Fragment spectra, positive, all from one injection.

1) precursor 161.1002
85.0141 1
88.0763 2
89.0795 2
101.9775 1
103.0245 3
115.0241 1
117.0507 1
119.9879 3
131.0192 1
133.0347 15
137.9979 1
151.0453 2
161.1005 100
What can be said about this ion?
Tentative composition C7H14NO3+. The selected precursor is its M+1 isotope peak. Eluted at 38 s.

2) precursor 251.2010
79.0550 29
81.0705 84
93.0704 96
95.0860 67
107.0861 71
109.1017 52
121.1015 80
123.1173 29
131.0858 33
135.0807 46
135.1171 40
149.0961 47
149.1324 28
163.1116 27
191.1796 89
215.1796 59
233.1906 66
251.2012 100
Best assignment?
[M+H]+ of C16H26O2, probably Sclareolide, CC1(C)CCCC2(C)C1CCC1(C)OC(=O)CC12. Eluted at 427 s.
Structure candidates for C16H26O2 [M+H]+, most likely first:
  Sclareolide, CC1(C)CCCC2(C)C1CCC1(C)OC(=O)CC12: 73%
  something else: 27%
Annotated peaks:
  m/z 251.2012 C16H27O2+ (precursor)
  m/z 233.1906 C16H25O+ loss of H2O
  m/z 215.1796 C16H23+ loss of 2 H2O
  m/z 191.1796 C14H23+ loss of C2H4O2
  m/z 163.1116 C11H15O+ loss of C5H12O
  m/z 149.1324 C11H17+
  m/z 149.0961 C10H13O+
  m/z 135.1171 C10H15+
  m/z 135.0807 C9H11O+
  m/z 131.0858 C10H11+
  m/z 123.1173 C9H15+
  m/z 121.1015 C9H13+
  m/z 109.1017 C8H13+
  m/z 107.0861 C8H11+
  m/z 95.0860 C7H11+
  m/z 93.0704 C7H9+
  m/z 81.0705 C6H9+
  m/z 79.0550 C6H7+

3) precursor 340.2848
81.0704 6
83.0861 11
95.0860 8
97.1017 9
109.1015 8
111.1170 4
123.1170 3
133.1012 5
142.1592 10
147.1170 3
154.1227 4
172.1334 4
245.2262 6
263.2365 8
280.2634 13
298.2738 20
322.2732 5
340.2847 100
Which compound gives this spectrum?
Composition C20H38NO3+; not identified further. Eluted at 450 s.
Annotated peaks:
  m/z 340.2847 C20H38NO3+ (precursor)
  m/z 280.2634 C18H34NO+ loss of C2H4O2
  m/z 245.2262 C18H29+ loss of C2H9NO3
  m/z 172.1334 C9H18NO2+
  m/z 154.1227 C9H16NO+
  m/z 147.1170 C11H15+
  m/z 142.1592 C9H20N+
  m/z 133.1012 C10H13+
  m/z 123.1170 C9H15+
  m/z 111.1170 C8H15+
  m/z 109.1015 C8H13+
  m/z 97.1017 C7H13+
  m/z 95.0860 C7H11+
  m/z 83.0861 C6H11+
  m/z 81.0704 C6H9+

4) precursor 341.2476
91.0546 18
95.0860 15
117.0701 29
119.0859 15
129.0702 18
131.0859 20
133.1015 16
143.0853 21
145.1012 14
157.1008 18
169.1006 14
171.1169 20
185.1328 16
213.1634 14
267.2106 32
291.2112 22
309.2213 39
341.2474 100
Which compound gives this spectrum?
A weak lead: FA 22:6;O methyl ester, C23H34O3, [M+H-H2O]+. Eluted at 473 s.
Annotated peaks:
  m/z 341.2474 C23H33O2+ (precursor)
  m/z 309.2213 C22H29O+ loss of CH4O
  m/z 291.2112 C22H27+ loss of CH6O2
  m/z 267.2106 C20H27+ loss of C3H6O2
  m/z 185.1328 C14H17+
  m/z 171.1169 C13H15+
  m/z 157.1008 C12H13+
  m/z 145.1012 C11H13+
  m/z 143.0853 C11H11+
  m/z 133.1015 C10H13+
  m/z 131.0859 C10H11+
  m/z 129.0702 C10H9+
  m/z 119.0859 C9H11+
  m/z 117.0701 C9H9+
  m/z 95.0860 C7H11+
  m/z 91.0546 C7H7+

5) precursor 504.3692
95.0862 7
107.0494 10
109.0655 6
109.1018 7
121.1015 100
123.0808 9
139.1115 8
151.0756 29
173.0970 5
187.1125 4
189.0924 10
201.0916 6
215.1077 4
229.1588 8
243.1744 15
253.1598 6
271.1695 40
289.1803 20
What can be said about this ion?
Tentative composition C30H50NO5+. Eluted at 480 s.
Annotated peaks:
  m/z 289.1803 C18H25O3+
  m/z 271.1695 C18H23O2+
  m/z 253.1598 C18H21O+
  m/z 243.1744 C17H23O+
  m/z 229.1588 C16H21O+
  m/z 215.1077 C14H15O2+
  m/z 201.0916 C13H13O2+
  m/z 189.0924 C12H13O2+
  m/z 187.1125 C13H15O+
  m/z 173.0970 C12H13O+
  m/z 151.0756 C9H11O2+
  m/z 139.1115 C9H15O+
  m/z 123.0808 C8H11O+
  m/z 121.1015 C9H13+
  m/z 109.1018 C8H13+
  m/z 109.0655 C7H9O+
  m/z 107.0494 C7H7O+
  m/z 95.0862 C7H11+

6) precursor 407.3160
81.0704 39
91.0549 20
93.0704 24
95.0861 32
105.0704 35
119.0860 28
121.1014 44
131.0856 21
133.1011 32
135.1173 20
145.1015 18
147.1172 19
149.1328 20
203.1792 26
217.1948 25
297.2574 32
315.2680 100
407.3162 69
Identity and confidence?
Composition C25H43O4+; not identified further. Eluted at 513 s.
Annotated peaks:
  m/z 407.3162 C25H43O4+ (precursor)
  m/z 217.1948 C16H25+
  m/z 203.1792 C15H23+
  m/z 149.1328 C11H17+
  m/z 147.1172 C11H15+
  m/z 145.1015 C11H13+
  m/z 135.1173 C10H15+
  m/z 133.1011 C10H13+
  m/z 131.0856 C10H11+
  m/z 121.1014 C9H13+
  m/z 119.0860 C9H11+
  m/z 105.0704 C8H9+
  m/z 95.0861 C7H11+
  m/z 93.0704 C7H9+
  m/z 91.0549 C7H7+
  m/z 81.0704 C6H9+

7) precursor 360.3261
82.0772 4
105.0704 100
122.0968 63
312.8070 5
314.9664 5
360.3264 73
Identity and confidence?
[M+H]+ of C24H41NO; a weak lead is C16 0 N-Acyl 2-phenylethylamine, CCCCCCCCCCCCCCCC(=O)NCCc1ccccc1 or something close to it. Likely class: Fatty Acyls. Eluted at 602 s.
Structure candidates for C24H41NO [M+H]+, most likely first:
  C16 0 N-Acyl 2-phenylethylamine, CCCCCCCCCCCCCCCC(=O)NCCc1ccccc1: 52%
  N-[(4-methylphenyl)methyl]hexadecanamide, CCCCCCCCCCCCCCCC(=O)NCc1ccc(C)cc1: 8%
  something else: 40%
Annotated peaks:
  m/z 360.3264 C24H42NO+ (precursor)
  m/z 122.0968 C8H12N+
  m/z 105.0704 C8H9+

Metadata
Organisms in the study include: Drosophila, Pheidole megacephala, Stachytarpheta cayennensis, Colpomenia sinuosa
Mass spectrometer: Q Exactive
Preparation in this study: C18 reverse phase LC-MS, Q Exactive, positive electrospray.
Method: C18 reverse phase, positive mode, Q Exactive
Material: insect
Extract: methanol-water (4:1)
Latitude and longitude as deposited: 21.64 N, 158.07 W
Title: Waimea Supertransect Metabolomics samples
